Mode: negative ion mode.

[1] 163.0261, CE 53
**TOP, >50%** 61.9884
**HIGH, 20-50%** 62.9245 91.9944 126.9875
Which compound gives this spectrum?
Ion formula probably C6H3N4O2-. The spectrum may be mixed. tR 1074 s.

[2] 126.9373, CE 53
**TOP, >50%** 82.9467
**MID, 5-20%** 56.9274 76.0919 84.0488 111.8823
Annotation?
Likely inorganic or metal-containing ion. Confidence 0.65. tR 1096 s.

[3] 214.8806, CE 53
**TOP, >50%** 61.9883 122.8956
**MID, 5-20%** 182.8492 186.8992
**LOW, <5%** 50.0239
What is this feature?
Likely inorganic or metal-containing ion. Confidence 0.80. tR 1083 s.

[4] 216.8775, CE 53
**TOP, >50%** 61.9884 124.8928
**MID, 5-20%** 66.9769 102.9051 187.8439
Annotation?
Likely inorganic or metal-containing ion. Confidence 0.65. tR 1093 s.

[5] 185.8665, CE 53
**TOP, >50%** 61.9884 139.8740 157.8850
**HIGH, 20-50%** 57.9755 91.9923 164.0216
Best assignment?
Likely inorganic or metal-containing ion. This scan alone may not settle the call. Confidence 0.78. tR 1090 s.

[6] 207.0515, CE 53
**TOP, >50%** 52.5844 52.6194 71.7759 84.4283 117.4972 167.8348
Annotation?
Ion formula probably C7H11O7-. This scan alone may not settle the call. Some main peaks are unassigned, so the spectrum may be mixed. tR 1077 s.

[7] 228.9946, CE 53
**TOP, >50%** 68.9959 [CF3- loss of C3H3F3O4]
**HIGH, 20-50%** 112.9871
**MID, 5-20%** 182.9898 [C3HF6O2- loss of CH2O2]
Which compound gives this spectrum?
Ion formula probably C4H3F6O4-. Confidence 0.84. tR 1079 s.

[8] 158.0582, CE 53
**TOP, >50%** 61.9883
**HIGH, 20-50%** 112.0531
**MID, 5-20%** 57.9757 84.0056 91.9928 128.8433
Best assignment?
Ion formula probably C3H13NO4P-. This scan alone may not settle the call. The spectrum may be mixed. tR 1093 s.

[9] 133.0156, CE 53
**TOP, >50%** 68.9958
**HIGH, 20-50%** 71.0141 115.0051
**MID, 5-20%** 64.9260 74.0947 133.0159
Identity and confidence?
Ion formula probably C5HN4O-. This scan alone may not settle the call. Some main peaks are unassigned, so the spectrum may be mixed. The spectrum may be mixed. tR 1089 s.

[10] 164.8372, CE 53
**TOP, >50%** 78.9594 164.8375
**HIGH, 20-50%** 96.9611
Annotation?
Likely inorganic or metal-containing ion. This scan alone may not settle the call. Confidence 0.78. tR 1076 s.

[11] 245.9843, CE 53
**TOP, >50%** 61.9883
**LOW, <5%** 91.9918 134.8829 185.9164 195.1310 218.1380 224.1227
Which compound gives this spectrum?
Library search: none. Tentative formulas, best first: C4H9NO7PS- 0.53. tR 1076 s.

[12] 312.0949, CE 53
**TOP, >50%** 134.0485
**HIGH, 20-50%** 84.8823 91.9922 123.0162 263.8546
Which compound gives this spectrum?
[M+HCOO]- of C10H13N5O4; a weak lead is Adenosine, Nc1ncnc2c1ncn2C1OC(CO)C(O)C1O or something close to it. tR 1099 s.

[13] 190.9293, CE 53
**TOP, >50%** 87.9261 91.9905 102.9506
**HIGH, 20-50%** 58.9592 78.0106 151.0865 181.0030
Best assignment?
Likely inorganic or metal-containing ion. Confidence 0.80. tR 1099 s.

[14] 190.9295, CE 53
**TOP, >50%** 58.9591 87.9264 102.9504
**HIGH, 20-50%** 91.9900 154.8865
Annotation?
Likely inorganic or metal-containing ion. Confidence 0.80. tR 1073 s.

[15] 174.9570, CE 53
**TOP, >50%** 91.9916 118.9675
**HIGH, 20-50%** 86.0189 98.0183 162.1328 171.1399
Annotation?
Likely inorganic or metal-containing ion. This scan alone may not settle the call. Confidence 0.78. tR 1087 s.

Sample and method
Sample origin: Mus musculus
Acquired on: Thermo Q Exactive Orbitrap
Treatment: intracerebroventricular leptin
Dose: 3 µg per mouse
Time: 4 h after injection
Material: duodenum intestinal content
This injection: treatment group: Leptin; sample source: Intestinal content
Data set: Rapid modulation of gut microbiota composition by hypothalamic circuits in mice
